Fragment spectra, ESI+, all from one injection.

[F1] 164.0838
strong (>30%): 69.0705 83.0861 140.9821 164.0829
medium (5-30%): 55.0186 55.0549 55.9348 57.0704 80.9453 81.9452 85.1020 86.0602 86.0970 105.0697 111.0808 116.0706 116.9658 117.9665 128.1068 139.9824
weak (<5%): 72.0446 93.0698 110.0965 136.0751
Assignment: Mass differences fit HCl to 128.1068. By mass alone: 111.0808 C7H11O+, 105.0697 C8H9+, 86.0970 C5H12N+, 86.0602 C4H8NO+, 83.0861 C6H11+, 69.0705 C5H9+, 57.0704 C4H9+. Possible markers: 86.0970 (leucine or isoleucine immonium). tR 4.7 min.

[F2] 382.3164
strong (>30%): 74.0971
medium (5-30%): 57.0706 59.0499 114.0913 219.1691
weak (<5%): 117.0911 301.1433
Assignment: By mass alone: 114.0913 C6H12NO+, 74.0971 C4H12N+. tR 4.7 min.

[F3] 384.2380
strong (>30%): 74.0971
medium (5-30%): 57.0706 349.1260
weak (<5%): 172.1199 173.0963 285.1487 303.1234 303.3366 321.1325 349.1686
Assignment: Ion formula probably C20H34NO6+. Confidence 0.62. tR 4.8 min.
Assigned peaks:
57.0706 = C4H9+
74.0971 = C4H12N+
173.0963 = C12H13O+

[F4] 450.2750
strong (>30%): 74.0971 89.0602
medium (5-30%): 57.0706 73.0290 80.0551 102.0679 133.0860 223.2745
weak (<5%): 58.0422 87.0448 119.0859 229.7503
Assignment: By mass alone: 133.0860 C6H13O3+, 89.0602 C4H9O2+, 74.0971 C4H12N+, 73.0290 C3H5O2+. Possible markers: 89.0602 (polyethylene glycol unit). tR 4.8 min.

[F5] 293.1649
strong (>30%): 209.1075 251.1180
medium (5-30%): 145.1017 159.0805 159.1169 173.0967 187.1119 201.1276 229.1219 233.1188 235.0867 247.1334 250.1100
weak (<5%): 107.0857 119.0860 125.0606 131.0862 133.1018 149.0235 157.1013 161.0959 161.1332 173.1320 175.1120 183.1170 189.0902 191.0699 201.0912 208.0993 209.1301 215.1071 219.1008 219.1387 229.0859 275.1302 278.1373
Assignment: Ion formula probably C19H21N2O+. Confidence 0.90. tR 4.8 min.
Assigned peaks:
107.0857 = C8H11+ loss of C11H10N2O
133.1018 = C10H13+ loss of C9H8N2O
145.1017 = C11H13+ loss of C8H8N2O
159.0805 = C11H11O+ loss of C8H10N2
159.1169 = C12H15+ loss of C7H6N2O
161.0959 = C11H13O+ loss of C8H8N2
173.0967 = C12H13O+ loss of C7H8N2
187.1119 = C13H15O+ loss of C6H6N2
201.1276 = C14H17O+ loss of C5H4N2
209.1075 = C14H13N2+ loss of C5H8O
235.0867 = C15H11N2O+ loss of C4H10
250.1100 = C16H14N2O+•
251.1180 = C16H15N2O+ loss of C3H6

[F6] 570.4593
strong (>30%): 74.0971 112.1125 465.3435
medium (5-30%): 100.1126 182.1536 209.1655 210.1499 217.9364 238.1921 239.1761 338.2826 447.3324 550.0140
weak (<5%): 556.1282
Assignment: By mass alone: 112.1125 C7H14N+, 100.1126 C6H14N+, 74.0971 C4H12N+. tR 4.9 min.

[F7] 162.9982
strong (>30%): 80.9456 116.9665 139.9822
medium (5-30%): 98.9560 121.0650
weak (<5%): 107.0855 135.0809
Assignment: Likely inorganic or metal-containing ion. Confidence 0.80. tR 4.9 min.

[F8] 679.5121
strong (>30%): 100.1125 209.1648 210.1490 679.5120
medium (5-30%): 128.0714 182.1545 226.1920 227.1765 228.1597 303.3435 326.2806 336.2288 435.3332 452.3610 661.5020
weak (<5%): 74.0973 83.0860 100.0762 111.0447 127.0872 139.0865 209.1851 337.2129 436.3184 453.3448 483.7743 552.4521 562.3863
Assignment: [M+H]+ of C36H66N6O6; a weak lead is O=C1CCCCC(=O)NCCCCCCNC(=O)CCCCC(=O)NCCCCCCNC(=O)CCCCC(=O)NCCCCCCN1 or something close to it. Confidence 0.51. tR 4.9 min.
Possible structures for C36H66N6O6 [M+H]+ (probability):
0.35 O=C1CCCCC(=O)NCCCCCCNC(=O)CCCCC(=O)NCCCCCCNC(=O)CCCCC(=O)NCCCCCCN1
0.65 something else
Assigned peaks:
74.0973 = C4H12N+
83.0860 = C6H11+
100.0762 = C5H10NO+
100.1125 = C6H14N+
111.0447 = C6H7O2+
127.0872 = C6H11N2O+
128.0714 = C6H10NO2+
139.0865 = C7H11N2O+
182.1545 = C11H20NO+
209.1648 = C12H21N2O+
210.1490 = C12H20NO2+
226.1920 = C12H24N3O+
227.1765 = C12H23N2O2+
228.1597 = C12H22NO3+
326.2806 = C18H36N3O2+
336.2288 = C18H30N3O3+
337.2129 = C18H29N2O4+
435.3332 = C24H43N4O3+
436.3184 = C24H42N3O4+
452.3610 = C24H46N5O3+
453.3448 = C24H45N4O4+
562.3863 = C31H52N3O6+ loss of C5H15N3
661.5020 = C36H65N6O5+ loss of H2O
679.5120 = C36H67N6O6+ (precursor)

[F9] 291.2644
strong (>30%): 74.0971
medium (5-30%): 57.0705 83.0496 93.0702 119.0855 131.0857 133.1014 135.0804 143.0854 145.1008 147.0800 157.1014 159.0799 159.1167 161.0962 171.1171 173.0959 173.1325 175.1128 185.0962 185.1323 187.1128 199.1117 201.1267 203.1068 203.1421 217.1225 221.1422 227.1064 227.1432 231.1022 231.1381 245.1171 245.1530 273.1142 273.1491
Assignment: By mass alone: 83.0496 C5H7O+, 74.0971 C4H12N+, 57.0705 C4H9+. tR 5.0 min.

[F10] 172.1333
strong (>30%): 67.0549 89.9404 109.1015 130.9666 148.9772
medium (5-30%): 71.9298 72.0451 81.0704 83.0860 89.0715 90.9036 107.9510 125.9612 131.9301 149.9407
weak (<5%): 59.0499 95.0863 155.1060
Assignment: Ion C9H18NO2+, likely [M+NH4]+ of C9H14O2; structure open. Some main peaks are unassigned, so the spectrum may be mixed. tR 5.0 min.

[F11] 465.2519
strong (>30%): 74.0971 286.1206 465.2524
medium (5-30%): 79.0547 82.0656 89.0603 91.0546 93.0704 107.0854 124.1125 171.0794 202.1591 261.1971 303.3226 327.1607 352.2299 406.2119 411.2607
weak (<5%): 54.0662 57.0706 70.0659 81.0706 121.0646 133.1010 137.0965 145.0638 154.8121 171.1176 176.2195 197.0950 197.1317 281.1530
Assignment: By mass alone: 171.1176 C13H15+, 137.0965 C9H13O+, 124.1125 C8H14N+, 107.0854 C8H11+, 93.0704 C7H9+, 91.0546 C7H7+, 89.0603 C4H9O2+, 82.0656 C5H8N+, 81.0706 C6H9+, 79.0547 C6H7+, 74.0971 C4H12N+. tR 5.0 min.

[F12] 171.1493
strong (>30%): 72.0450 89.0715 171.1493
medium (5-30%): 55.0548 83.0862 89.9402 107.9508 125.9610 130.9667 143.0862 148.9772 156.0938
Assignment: Tentatively 3-Cyclohexyl-1,1-dimethylurea, CN(C)C(=O)NC1CCCCC1 (C9H18N2O, [M+H]+). Confidence 0.55. tR 5.1 min.
Possible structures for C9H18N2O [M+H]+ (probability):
0.55 3-Cyclohexyl-1,1-dimethylurea, CN(C)C(=O)NC1CCCCC1
0.45 something else
Assigned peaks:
55.0548 = C4H7+ loss of C5H12N2O
72.0450 = C3H6NO+ loss of C6H13N
83.0862 = C6H11+ loss of C3H8N2O
89.0715 = C3H9N2O+ loss of C6H10
171.1493 = C9H19N2O+ (precursor)

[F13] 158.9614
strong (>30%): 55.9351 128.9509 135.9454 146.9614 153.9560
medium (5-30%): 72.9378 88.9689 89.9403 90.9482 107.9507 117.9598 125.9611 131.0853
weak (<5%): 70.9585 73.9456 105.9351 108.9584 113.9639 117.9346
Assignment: Likely inorganic or metal-containing ion. Confidence 0.80. tR 5.1 min.

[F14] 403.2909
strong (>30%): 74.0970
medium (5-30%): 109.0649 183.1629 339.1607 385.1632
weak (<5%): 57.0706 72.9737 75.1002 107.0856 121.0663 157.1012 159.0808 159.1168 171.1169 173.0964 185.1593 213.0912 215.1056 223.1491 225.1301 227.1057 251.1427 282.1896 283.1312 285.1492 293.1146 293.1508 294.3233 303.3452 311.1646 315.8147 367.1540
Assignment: By mass alone: 109.0649 C7H9O+, 74.0970 C4H12N+. tR 5.2 min.

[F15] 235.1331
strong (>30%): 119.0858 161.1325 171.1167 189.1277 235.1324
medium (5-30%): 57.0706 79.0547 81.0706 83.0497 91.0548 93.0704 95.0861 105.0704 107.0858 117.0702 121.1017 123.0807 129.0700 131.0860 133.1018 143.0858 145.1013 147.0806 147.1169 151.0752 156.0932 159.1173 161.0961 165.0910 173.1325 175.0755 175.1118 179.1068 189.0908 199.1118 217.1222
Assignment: Ion C14H19O3+, likely [M+H]+ of C14H18O3; structure open. Confidence 0.87. tR 5.2 min.
Assigned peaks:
57.0706 = C4H9+ loss of C10H10O3
79.0547 = C6H7+ loss of C8H12O3
81.0706 = C6H9+ loss of C8H10O3
83.0497 = C5H7O+ loss of C9H12O2
91.0548 = C7H7+ loss of C7H12O3
93.0704 = C7H9+ loss of C7H10O3
95.0861 = C7H11+ loss of C7H8O3
105.0704 = C8H9+ loss of C6H10O3
107.0858 = C8H11+ loss of C6H8O3
117.0702 = C9H9+ loss of C5H10O3
119.0858 = C9H11+ loss of C5H8O3
121.1017 = C9H13+ loss of C5H6O3
123.0807 = C8H11O+ loss of C6H8O2
129.0700 = C10H9+ loss of C4H10O3
131.0860 = C10H11+ loss of C4H8O3
133.1018 = C10H13+ loss of C4H6O3
143.0858 = C11H11+ loss of C3H8O3
145.1013 = C11H13+ loss of C3H6O3
147.0806 = C10H11O+ loss of C4H8O2
147.1169 = C11H15+ loss of C3H4O3
151.0752 = C9H11O2+ loss of C5H8O
156.0932 = C12H12+•
159.1173 = C12H15+ loss of C2H4O3
161.0961 = C11H13O+ loss of C3H6O2
161.1325 = C12H17+ loss of C2H2O3
165.0910 = C10H13O2+ loss of C4H6O
171.1167 = C13H15+ loss of CH2O2 + H2O
173.1325 = C13H17+ loss of CH2O3
175.0755 = C11H11O2+ loss of C3H8O
175.1118 = C12H15O+ loss of C2H4O2
179.1068 = C11H15O2+ loss of C3H4O
189.0908 = C12H13O2+ loss of C2H6O
189.1277 = C13H17O+ loss of CH2O2
199.1118 = C14H15O+ loss of 2 H2O
217.1222 = C14H17O2+ loss of H2O
235.1324 = C14H19O3+ (precursor)

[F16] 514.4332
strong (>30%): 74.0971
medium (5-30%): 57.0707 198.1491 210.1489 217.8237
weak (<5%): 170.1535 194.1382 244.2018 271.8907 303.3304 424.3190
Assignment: By mass alone: 74.0971 C4H12N+. tR 5.2 min.

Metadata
Source given for the study: environmental samples
Acquired on: Q Exactive HF
Preparation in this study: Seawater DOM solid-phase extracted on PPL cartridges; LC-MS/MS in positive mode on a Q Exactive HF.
Material: seawater dissolved organic matter
Extract: PPL solid-phase extraction
Setting: incubation experiment E2
Method: LC-MS/MS positive mode, Q Exactive HF
Title: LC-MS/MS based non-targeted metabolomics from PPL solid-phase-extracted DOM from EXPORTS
